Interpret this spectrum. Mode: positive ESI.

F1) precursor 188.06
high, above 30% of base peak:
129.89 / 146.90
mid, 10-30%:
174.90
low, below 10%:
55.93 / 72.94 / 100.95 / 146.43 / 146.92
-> Reads as inorganic or metal-containing ion. A better scan would help confirm this. (p = 0.78). tR 4.2 min.

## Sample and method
Instrument: ABI Sciex 5600 TripleTOF
Sample metadata: run type: standard; chromatography: Reversed phase; ACQUITY UPLC BEH C18 (100 x 2.1mm,1.7um); material: Blood (serum)
Study: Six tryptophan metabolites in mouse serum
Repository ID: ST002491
